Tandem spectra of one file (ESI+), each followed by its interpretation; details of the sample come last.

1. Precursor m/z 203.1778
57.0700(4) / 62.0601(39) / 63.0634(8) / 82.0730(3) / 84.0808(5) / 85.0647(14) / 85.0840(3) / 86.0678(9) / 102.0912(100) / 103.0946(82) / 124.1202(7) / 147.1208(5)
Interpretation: Possibly a dimer of the ion at 102.0912. No formula scored well. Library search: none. The spectrum may be mixed. RT 166 s. Energy setting: 40.

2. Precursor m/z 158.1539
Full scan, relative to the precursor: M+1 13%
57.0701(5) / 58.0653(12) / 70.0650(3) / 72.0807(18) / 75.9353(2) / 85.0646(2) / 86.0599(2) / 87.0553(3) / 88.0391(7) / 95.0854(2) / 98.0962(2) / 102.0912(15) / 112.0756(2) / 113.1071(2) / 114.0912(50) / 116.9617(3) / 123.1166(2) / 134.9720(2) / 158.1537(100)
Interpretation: Losses from the precursor: C4H8 to 102.0912. C9H20NO+; most likely C9H19NO as [M+H]+. No structure assigned. Confidence 0.87. RT 166 s. Energy setting: 40.

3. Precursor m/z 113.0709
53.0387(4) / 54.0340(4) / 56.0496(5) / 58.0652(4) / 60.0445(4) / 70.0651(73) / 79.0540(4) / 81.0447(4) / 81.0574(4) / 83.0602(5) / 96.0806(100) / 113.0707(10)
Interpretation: Losses from the precursor: HNCO to 70.0651. C5H9N2O+; most likely C5H8N2O as [M+H]+. No structure assigned. The spectrum may be mixed. RT 167 s. Energy setting: 40.

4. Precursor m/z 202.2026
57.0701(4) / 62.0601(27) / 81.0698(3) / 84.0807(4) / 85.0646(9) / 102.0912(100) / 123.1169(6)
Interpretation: No formula scored well. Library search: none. The spectrum may be mixed. RT 168 s. Energy setting: 40.

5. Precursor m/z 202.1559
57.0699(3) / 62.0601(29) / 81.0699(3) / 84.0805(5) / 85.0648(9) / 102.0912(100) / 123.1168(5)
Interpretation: Best ion formula, uncertain: C9H20N3O2+. Confidence 0.53. The spectrum may be mixed. RT 168 s. Energy setting: 40.

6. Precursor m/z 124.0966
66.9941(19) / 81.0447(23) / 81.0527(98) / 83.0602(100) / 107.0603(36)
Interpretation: No formula scored well. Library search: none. The spectrum may be mixed. RT 168 s. Energy setting: 40.

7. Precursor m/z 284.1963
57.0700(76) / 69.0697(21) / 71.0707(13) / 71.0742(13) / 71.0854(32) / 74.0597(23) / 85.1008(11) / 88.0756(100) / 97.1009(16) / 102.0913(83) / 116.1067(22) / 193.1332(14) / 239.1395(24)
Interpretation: Fragments with one fitting formula: 102.0913 C5H12NO+, 88.0756 C4H10NO+, 74.0597 C3H8NO+, 71.0854 C5H11+, 57.0700 C4H9+. Formula candidates: C14H26N3O3+ (90% of fragment height). Top candidate: [M+H]+ of C14H25N3O3. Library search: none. The spectrum may be mixed. RT 168 s. Energy setting: 40.

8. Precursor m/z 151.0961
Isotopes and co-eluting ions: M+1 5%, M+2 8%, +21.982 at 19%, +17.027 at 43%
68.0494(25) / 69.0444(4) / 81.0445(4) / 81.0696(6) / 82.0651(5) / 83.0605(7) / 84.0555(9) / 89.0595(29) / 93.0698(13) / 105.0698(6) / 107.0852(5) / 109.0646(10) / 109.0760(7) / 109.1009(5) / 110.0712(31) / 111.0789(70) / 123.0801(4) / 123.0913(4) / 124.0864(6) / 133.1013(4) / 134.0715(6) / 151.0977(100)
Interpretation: Best ion formula, uncertain: C6H15O4+. Another ion of the same compound would help confirm this. Much of the strong signal is not assigned to this ion. RT 169 s. Energy setting: 40.

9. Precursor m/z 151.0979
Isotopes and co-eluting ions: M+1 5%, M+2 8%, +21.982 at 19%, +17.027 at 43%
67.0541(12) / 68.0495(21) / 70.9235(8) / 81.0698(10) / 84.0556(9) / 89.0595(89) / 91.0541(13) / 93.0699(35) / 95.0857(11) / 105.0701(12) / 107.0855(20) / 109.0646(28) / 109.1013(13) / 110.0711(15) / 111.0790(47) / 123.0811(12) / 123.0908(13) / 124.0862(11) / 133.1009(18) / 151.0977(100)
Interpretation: Losses from the precursor: HCN to 124.0862. Ion formula C7H11N4+; adduct and structure open. This scan alone may not settle the call. RT 169 s. Energy setting: 40.

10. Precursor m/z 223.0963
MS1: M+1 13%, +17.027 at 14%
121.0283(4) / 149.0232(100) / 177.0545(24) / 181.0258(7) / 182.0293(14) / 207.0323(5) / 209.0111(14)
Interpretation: Losses from the precursor: C2H6O to 177.0545. [M+H]+ of C12H14O4, probably Diethyl phthalate, CCOC(=O)c1ccccc1C(=O)OCC. Confidence 0.81. RT 169 s. Energy setting: 40.
Structure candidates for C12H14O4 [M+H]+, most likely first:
Diethyl phthalate, CCOC(=O)c1ccccc1C(=O)OCC (81%)
3,3-diethoxy-2-benzofuran-1-one, CCOC1(OCC)OC(=O)c2ccccc21 (6%)
something else (13%)

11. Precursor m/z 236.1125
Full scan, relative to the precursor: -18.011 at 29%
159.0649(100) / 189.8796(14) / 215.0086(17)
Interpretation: [M+NH4]+ of C9H14O6; a weak lead is triacetin, CC(=O)OCC(COC(C)=O)OC(C)=O or something close to it. Confidence 0.52. RT 169 s. Energy setting: 40.
Structure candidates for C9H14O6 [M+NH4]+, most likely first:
triacetin, CC(=O)OCC(COC(C)=O)OC(C)=O (41%)
something else (59%)

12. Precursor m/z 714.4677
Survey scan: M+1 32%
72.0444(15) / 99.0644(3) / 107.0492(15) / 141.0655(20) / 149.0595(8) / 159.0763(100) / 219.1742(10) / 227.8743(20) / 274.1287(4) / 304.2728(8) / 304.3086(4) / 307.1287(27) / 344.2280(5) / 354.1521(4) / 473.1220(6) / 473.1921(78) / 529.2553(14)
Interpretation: [M+NH4]+ of C40H60N2O8, probably Antioxidant 697, CC(C)(C)c1cc(CCC(=O)OCCNC(=O)C(=O)NCCOC(=O)CCc2cc(C(C)(C)C)c(O)c(C(C)(C)C)c2)cc(C(C)(C)C)c1O. Confidence 0.86. RT 171 s. Energy setting: 40.
Structure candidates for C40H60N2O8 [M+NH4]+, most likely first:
Antioxidant 697, CC(C)(C)c1cc(CCC(=O)OCCNC(=O)C(=O)NCCOC(=O)CCc2cc(C(C)(C)C)c(O)c(C(C)(C)C)c2)cc(C(C)(C)C)c1O (86%)
something else (14%)

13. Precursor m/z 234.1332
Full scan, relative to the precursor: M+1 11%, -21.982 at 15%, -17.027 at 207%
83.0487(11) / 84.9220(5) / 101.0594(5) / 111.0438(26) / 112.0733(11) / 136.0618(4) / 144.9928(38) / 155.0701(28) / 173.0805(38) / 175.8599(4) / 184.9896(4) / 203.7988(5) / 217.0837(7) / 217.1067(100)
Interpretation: Losses from the precursor: NH3 to 217.1067. [M+NH4]+ of C10H16O5; probably Lactone G (AA-DEG), O=C1CCCCC(=O)OCCOCCO1 or a near isomer. Confidence 0.80. RT 171 s. Energy setting: 40.
Structure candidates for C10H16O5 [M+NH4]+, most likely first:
Lactone G (AA-DEG), O=C1CCCCC(=O)OCCOCCO1 (41%)
something else (59%)

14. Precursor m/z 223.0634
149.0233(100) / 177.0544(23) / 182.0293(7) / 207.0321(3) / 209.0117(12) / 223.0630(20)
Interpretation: Likely calcium adduct ion: CaC10H15O3+. Confidence 0.57. The spectrum may be mixed. RT 171 s. Energy setting: 40.

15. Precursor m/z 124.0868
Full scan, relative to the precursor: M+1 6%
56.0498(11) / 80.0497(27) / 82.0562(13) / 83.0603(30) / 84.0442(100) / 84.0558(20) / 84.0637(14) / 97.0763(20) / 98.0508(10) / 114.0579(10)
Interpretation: Losses from the precursor: HCN to 97.0763. C6H10N3+; most likely C6H9N3 as [M+H]+. No structure assigned. Much of the strong signal is not assigned to this ion. RT 172 s. Energy setting: 40.

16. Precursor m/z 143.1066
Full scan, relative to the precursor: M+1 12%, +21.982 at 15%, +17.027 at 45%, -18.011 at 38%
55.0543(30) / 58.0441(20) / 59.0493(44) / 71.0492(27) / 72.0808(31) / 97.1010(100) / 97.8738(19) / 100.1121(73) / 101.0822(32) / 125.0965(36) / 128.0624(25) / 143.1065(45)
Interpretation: Losses from the precursor: H2O to 125.0965, CH2O2 to 97.1010. Tentatively the lipid FA 8:1 (C8H14O2, [M+H]+). Confidence 0.52. RT 173 s. Energy setting: 40.

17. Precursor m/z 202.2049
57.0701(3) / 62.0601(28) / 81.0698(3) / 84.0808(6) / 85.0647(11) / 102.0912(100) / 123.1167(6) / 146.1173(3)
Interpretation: No formula scored well. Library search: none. The spectrum may be mixed. RT 174 s. Energy setting: 40.

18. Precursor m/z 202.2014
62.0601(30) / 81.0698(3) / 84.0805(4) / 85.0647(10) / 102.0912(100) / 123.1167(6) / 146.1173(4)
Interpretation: No formula scored well. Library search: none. The spectrum may be mixed. RT 175 s. Energy setting: 40.

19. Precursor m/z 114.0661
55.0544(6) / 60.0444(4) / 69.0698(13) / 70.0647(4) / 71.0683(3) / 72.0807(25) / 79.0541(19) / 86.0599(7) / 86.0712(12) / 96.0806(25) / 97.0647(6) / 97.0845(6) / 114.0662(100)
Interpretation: Losses from the precursor: CO to 86.0712. C4H8N3O+; most likely C4H7N3O as [M+H]+. No structure assigned. The spectrum may be mixed. RT 175 s. Energy setting: 40.

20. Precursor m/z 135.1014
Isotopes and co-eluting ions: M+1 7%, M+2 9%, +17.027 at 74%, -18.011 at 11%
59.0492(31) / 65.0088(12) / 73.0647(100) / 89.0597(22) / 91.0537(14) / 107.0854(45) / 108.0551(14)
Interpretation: Losses from the precursor: C2H6O to 89.0597. [M+H]+ of C6H14O3; a weak lead is 2-(2-Ethoxyethoxy)ethanol, CCOCCOCCO or something close to it. Class: Organooxygen compounds. Confidence 0.52. RT 175 s. Energy setting: 40.
Structure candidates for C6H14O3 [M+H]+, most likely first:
2-(2-Ethoxyethoxy)ethanol, CCOCCOCCO (45%)
something else (55%)

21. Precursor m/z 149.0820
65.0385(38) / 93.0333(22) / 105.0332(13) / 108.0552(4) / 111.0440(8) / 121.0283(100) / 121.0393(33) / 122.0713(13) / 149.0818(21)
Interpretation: Best ion formula, uncertain: C7H9N4+. This spectrum alone may not be enough to confirm it. The spectrum may be mixed. RT 176 s. Energy setting: 40.

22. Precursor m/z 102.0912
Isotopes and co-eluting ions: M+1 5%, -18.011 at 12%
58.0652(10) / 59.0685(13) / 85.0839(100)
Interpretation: Ion formula C5H12NO+; adduct and structure open. Possibly formed in the source. Much of the strong signal is not assigned to this ion. RT 176 s. Energy setting: 40.

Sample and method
Mass spectrometer: Thermo Q Exactive HF-X Orbitrap
Sample: method: data-dependent MS/MS, positive mode; run type: pooled QC; material: Brain; chromatography: HILIC; SeQuant ZIC- pHILIC (150 x 2.1mm,5um)
Study: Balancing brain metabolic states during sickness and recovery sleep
